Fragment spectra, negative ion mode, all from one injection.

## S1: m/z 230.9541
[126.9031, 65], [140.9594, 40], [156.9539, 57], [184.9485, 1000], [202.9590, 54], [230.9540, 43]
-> Likely inorganic or metal-containing ion. Confidence 0.80. tR 21.7 min. Energy setting: 25.

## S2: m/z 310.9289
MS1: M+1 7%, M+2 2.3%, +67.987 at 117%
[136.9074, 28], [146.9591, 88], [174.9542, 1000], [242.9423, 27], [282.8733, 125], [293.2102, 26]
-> Likely inorganic or metal-containing ion. Confidence 0.80. tR 21.7 min. Energy setting: 25.

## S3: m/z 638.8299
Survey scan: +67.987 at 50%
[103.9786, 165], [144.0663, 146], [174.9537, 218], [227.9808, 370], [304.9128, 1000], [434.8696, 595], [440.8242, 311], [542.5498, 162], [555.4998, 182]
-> Likely inorganic or metal-containing ion. Confidence 0.80. tR 21.7 min. Energy setting: 25.

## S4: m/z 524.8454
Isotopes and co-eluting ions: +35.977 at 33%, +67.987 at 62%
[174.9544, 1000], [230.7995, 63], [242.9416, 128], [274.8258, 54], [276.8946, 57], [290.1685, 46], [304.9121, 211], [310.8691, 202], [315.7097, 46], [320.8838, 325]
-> Likely inorganic or metal-containing ion. Confidence 0.80. tR 21.8 min. Energy setting: 25.

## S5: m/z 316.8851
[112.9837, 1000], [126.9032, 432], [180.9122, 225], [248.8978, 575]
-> Likely inorganic or metal-containing ion. Confidence 0.80. The spectrum may be mixed. tR 21.8 min. Energy setting: 25.

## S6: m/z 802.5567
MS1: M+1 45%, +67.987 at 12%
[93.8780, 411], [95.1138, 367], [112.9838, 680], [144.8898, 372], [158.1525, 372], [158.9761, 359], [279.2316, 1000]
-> Probably PC 34:2, C42H80NO8P, as [M+HCOO]-. Much of the strong signal is not assigned to this ion. tR 21.8 min. Energy setting: 25.

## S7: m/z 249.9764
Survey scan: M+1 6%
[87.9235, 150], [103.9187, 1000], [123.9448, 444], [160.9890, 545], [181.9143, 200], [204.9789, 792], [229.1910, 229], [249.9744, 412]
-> Likely inorganic or metal-containing ion. Confidence 0.80. tR 21.8 min. Energy setting: 25.

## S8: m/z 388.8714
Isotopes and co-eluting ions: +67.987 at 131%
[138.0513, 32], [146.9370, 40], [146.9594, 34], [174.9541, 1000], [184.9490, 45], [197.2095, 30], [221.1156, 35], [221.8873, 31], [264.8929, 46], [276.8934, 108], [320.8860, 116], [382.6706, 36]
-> Likely inorganic or metal-containing ion. Confidence 0.80. tR 21.8 min. Energy setting: 25.

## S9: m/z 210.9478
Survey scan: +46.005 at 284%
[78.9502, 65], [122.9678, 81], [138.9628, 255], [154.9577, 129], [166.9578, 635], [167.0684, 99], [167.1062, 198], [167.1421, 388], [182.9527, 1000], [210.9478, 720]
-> Likely inorganic or metal-containing ion. Confidence 0.80. tR 21.9 min. Energy setting: 25.

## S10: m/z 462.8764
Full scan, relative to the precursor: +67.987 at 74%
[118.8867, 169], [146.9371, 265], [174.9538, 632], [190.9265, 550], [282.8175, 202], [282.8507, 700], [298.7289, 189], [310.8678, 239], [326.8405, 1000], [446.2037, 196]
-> Likely inorganic or metal-containing ion. Confidence 0.80. tR 21.9 min. Energy setting: 25.

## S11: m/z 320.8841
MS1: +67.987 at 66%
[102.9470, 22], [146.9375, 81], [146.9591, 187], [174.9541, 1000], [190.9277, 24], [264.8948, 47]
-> Likely inorganic or metal-containing ion. Confidence 0.80. tR 21.9 min. Energy setting: 25.

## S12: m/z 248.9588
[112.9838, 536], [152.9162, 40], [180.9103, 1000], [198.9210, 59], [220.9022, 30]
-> Likely inorganic or metal-containing ion. Confidence 0.80. The spectrum may be mixed. tR 21.9 min. Energy setting: 25.

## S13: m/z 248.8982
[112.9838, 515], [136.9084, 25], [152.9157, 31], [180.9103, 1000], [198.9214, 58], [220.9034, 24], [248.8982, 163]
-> Likely inorganic or metal-containing ion. Confidence 0.80. The spectrum may be mixed. tR 21.9 min. Energy setting: 25.

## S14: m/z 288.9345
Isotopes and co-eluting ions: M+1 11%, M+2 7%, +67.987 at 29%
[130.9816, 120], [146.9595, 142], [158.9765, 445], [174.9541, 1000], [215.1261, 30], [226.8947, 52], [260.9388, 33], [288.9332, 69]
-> Likely inorganic or metal-containing ion. Confidence 0.80. tR 22.0 min. Energy setting: 25.

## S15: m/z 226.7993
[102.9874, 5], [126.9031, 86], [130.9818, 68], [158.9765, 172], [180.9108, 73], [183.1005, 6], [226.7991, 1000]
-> Likely inorganic or metal-containing ion. Confidence 0.80. tR 22.1 min. Energy setting: 25.

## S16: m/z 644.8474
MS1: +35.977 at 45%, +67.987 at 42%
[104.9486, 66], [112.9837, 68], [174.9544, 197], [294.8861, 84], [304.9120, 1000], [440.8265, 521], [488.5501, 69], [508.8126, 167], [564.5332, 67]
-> Likely inorganic or metal-containing ion. Confidence 0.80. tR 22.1 min. Energy setting: 25.

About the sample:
MS platform: Thermo Q Exactive Plus Orbitrap
Run details: method: negative mode, reversed phase C18; run type: pooled QC; chromatography: Reversed phase; ACQUITY UPLC CSH C18 (100 x 2.1mm,1.7um); material: Liver
Data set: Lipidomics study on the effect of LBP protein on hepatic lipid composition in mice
